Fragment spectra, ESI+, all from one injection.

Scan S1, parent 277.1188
136.0757, 100 C8H10NO+; 277.1185, 88 precursor; 86.0606, 40 C4H8NO+; 253.8804, 25; 87.0446, 20 C4H7O2+; 107.0494, 18 C7H7O+; 197.8909, 17; 171.0762, 11 C7H11N2O3+; 215.9011, 10; 231.1130, 10 C13H15N2O2+ (loss of CH2O2); 88.0478, 9; 249.1231, 8 C13H17N2O3+ (loss of CO); 114.0552, 7 C5H8NO2+; 147.0443, 6 C9H7O2+; 235.8699, 5; 217.1261, 5; 180.8882, 5; 137.0457, 4; 125.0714, 4; 91.0548, 3; 203.1182, 3; 213.8859, 3; 241.8806, 2; 90.9772, 2; 230.9572, 2; 170.0686, 2; 179.8810, 2; 259.1079, 2; 119.0494, 2; 212.9461, 2
[M+H]+ of C14H16N2O4; a weak lead is cyclo(3-Hydroxy-Pro-Tyr), O=C1NC(Cc2ccc(O)cc2)C(=O)N2CC(O)CC12 or something close to it. Likely class: Carboxylic acids and derivatives. It comes off at 1.9 min.
Chance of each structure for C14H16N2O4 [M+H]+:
cyclo(3-Hydroxy-Pro-Tyr), O=C1NC(Cc2ccc(O)cc2)C(=O)N2CC(O)CC12, p=0.62
not listed, p=0.38

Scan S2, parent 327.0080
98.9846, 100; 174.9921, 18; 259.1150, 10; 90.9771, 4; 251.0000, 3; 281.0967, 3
Best ion formula, uncertain: C9H19Cl3O4P+. It comes off at 2.1 min.

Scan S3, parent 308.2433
308.2426, 100 precursor; 98.0968, 72 C6H12N+; 174.1488, 53 C9H20NO2+; 174.1127, 24; 232.1906, 13 C12H26NO3+ (loss of C3H8O2); 197.1282, 8; 156.1383, 5 C9H18NO+; 116.1072, 4 C6H14NO+; 306.3084, 4; 306.3372, 4; 128.1065, 3 C7H14NO+; 306.3651, 3; 100.1123, 3; 81.0705, 3; 156.1022, 3; 146.1176, 2; 278.7531, 2; 90.9772, 2; 76.0400, 2
Ion C15H34NO5+, likely [M+H]+ of C15H33NO5; structure open. Likely class: Organooxygen compounds. It comes off at 2.5 min.

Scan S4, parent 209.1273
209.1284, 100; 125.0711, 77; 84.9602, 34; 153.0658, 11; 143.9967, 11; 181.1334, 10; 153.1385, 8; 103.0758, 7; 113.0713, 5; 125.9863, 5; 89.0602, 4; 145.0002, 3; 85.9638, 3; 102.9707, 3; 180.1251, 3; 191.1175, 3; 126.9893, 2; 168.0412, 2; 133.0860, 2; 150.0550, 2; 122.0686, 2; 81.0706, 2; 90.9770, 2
Losses from the precursor: CO to 181.1334, C4H8 to 153.0658. Small ions: 153.1385 C9H17N2+, 125.0711 C6H9N2O+, 113.0713 C5H9N2O+, 103.0758 C5H11O2+, 89.0602 C4H9O2+. No confident formula. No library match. It comes off at 2.5 min.

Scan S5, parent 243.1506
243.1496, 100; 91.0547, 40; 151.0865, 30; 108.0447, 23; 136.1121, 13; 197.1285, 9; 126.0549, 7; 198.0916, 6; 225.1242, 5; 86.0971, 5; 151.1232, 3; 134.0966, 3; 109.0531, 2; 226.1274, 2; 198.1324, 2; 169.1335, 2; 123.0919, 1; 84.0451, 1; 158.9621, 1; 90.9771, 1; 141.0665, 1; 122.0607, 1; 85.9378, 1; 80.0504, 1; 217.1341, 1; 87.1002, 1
Small ions: 151.1232 C9H15N2+, 136.1121 C9H14N+, 134.0966 C9H12N+, 108.0447 C6H6NO+, 91.0547 C7H7+. Often a marker: 91.0547 (benzyl or tropylium); isomers are possible. No confident formula. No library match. It comes off at 2.5 min.

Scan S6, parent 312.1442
312.1438, 100 precursor; 149.0233, 32 C8H5O3+; 132.1020, 14 C6H14NO2+; 89.0603, 11 C4H9O2+; 289.0477, 7; 294.1283, 6; 248.2520, 4; 175.8177, 4; 94.0553, 3
Best ion formula, uncertain: C15H22NO6+. It comes off at 2.5 min.

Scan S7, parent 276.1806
87.0446, 100 C4H7O2+; 129.0910, 36 C7H13O2+; 276.1806, 19 precursor; 174.1125, 15 C8H16NO3+; 216.1229, 15 C10H18NO4+ (loss of C3H8O); 120.0812, 3; 216.1594, 2; 130.0864, 2; 211.9272, 2; 259.1076, 2
Ion C13H26NO5+, likely [M+H]+ of C13H25NO5; structure open. It comes off at 2.8 min.

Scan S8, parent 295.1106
231.1127, 100 C13H15N2O2+ (loss of CH4OS); 132.0655, 45 C5H10NO3+; 114.0552, 21 C5H8NO2+; 190.1074, 11; 90.9771, 11; 250.1285, 11; 203.1179, 8 C12H15N2O+ (loss of C2H4O2S); 175.0865, 7 C10H11N2O+; 295.1108, 7 precursor; 91.0547, 4 C7H7+; 186.0913, 4; 158.9638, 3; 174.0761, 3; 203.0822, 2; 101.0601, 2; 130.0651, 2
Ion C14H19N2O3S+, likely [M+H]+ of C14H18N2O3S; structure open. Likely class: Carboxylic acids and derivatives. A better scan would help confirm this. It comes off at 2.8 min.

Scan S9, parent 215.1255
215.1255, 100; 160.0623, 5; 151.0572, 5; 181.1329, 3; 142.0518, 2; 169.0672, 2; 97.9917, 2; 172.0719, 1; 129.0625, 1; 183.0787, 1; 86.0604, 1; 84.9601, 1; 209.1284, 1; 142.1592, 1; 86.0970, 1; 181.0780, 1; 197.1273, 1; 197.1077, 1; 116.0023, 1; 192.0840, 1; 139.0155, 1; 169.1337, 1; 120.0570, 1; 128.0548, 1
Small ions: 172.0719 C6H10N3O3+, 169.1337 C9H17N2O+, 86.0970 C5H12N+. Often a marker: 86.0970 (leucine or isoleucine immonium); isomers are possible. No confident formula. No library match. It comes off at 2.8 min.

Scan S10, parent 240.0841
240.0851, 100 precursor; 158.0812, 49 C7H12NO3+ (loss of C2H3NaO2); 181.0759, 46; 87.0446, 36 C4H7O2+; 180.0631, 22 C7H11NNaO3+ (loss of C2H4O2); 152.0318, 13 C5H7NNaO3+ (loss of C4H8O2); 198.1025, 6; 89.0601, 5 C4H9O2+; 169.0758, 4; 223.1535, 2; 147.1016, 2 C7H15O3+ (loss of C2NNaO2); 103.0396, 2; 199.0542, 2; 103.0759, 2; 154.0659, 1
Ion C9H15NNaO5+, likely [M+Na]+ of C9H15NO5; structure open. Likely class: Carboxylic acids and derivatives. It comes off at 2.9 min.

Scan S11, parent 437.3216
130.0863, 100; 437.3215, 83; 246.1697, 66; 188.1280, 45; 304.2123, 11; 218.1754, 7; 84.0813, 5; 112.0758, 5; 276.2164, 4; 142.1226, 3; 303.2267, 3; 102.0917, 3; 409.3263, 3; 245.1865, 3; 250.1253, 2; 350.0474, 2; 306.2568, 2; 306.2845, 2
Small ions: 130.0863 C6H12NO2+, 84.0813 C5H10N+. Ranked ion formulas (unconfirmed): C21H45N2O7+ (79% of fragment height). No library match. It comes off at 3.0 min.

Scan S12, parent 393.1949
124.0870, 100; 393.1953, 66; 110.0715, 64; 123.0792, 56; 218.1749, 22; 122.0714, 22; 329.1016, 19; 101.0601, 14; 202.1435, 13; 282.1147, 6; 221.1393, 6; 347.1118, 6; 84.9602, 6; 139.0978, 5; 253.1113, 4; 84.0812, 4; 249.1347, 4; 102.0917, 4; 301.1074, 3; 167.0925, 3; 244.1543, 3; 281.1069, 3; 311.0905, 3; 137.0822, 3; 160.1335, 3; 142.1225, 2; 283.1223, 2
Small ions: 124.0870 C6H10N3+, 122.0714 C6H8N3+, 110.0715 C5H8N3+, 101.0601 C5H9O2+. Often a marker: 110.0715 (histidine immonium); isomers are possible. No confident formula. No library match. It comes off at 3.0 min.

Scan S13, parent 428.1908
174.1124, 100 C8H16NO3+; 87.0446, 91 C4H7O2+; 428.1903, 20 precursor; 149.0232, 10 C8H5O3+; 88.0762, 7 C4H10NO+; 193.0494, 4; 130.0650, 3; 89.0603, 3; 132.0655, 3; 281.1022, 2; 368.1696, 2
Best ion formula, uncertain: C20H30NO9+. It comes off at 3.0 min.
Chance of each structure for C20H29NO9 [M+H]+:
CC(=O)OCCN(CCO)CCOC(=O)c1ccccc1C(=O)OCCOCCO (in silico), p=0.10
not listed, p=0.90

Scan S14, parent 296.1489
149.0596, 100 C9H9O2+; 87.0446, 79 C4H7O2+; 296.1490, 44 precursor; 174.1124, 39 C8H16NO3+; 105.0339, 10 C7H5O+; 121.0651, 9 C8H9O+; 90.9773, 6; 236.1282, 6 C13H18NO3+ (loss of C2H4O2); 208.9930, 5; 158.0607, 4; 278.1070, 3; 145.0495, 3; 193.0496, 3; 246.2133, 3; 97.0290, 3; 103.0400, 3; 135.0663, 3; 88.0760, 2; 253.0018, 2; 229.0494, 2; 169.0000, 2; 224.1807, 2; 91.9190, 2
Best ion formula, uncertain: C15H22NO5+. It comes off at 3.0 min.

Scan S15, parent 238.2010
193.1436, 100 C9H21O4+ (loss of C2H7N); 197.1285, 98; 117.0912, 92 C6H13O2+; 121.0651, 23; 84.0816, 17; 220.1706, 12; 98.0608, 11; 220.1322, 10; 90.9772, 9; 87.0449, 9 C4H7O2+; 220.0971, 9; 115.0760, 8 C6H11O2+; 238.2014, 8 precursor; 164.1078, 8; 175.1335, 8 C9H19O3+ (loss of C2H9NO); 173.9785, 7; 152.0787, 5; 136.9466, 5; 151.0757, 5; 206.2085, 5; 194.7747, 4; 163.0419, 4; 136.0760, 4; 100.9988, 4; 84.0770, 4
Best ion formula, uncertain: C11H28NO4+. A better scan would help confirm this. It comes off at 3.0 min.

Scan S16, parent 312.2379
267.1801, 100 C12H27O6+ (loss of C2H7N); 133.0859, 76 C6H13O3+; 75.0446, 38 C3H7O2+; 191.1276, 29; 115.0756, 27 C6H11O2+; 173.1172, 20; 99.0808, 10 C6H11O+; 113.0600, 9 C6H9O2+; 117.0912, 9 C6H13O2+; 97.0652, 7 C6H9O+; 91.0394, 5 C3H7O3+; 249.1696, 5 C12H25O5+ (loss of C2H9NO); 151.0966, 4 C6H15O4+; 209.1380, 4; 89.0601, 3
Ion C14H34NO6+, likely [M+NH4]+ of C14H30O6; structure open. It comes off at 3.1 min.

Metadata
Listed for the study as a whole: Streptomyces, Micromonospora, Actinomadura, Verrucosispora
Instrument: Q Exactive
Preparation in this study: Strains grown 7 days in medium A1 at 30 C, broth extracted with EtOAc, dissolved in MeOH at 2 mg/mL; Vanquish UHPLC, Kinetex C18 column, Q Exactive positive mode DDA.
This injection: method: Q Exactive, C18, positive mode; strain: PTE-011; material: bacterial culture crude extract; extract: ethyl acetate; time: 7 days; medium: medium A1
Project: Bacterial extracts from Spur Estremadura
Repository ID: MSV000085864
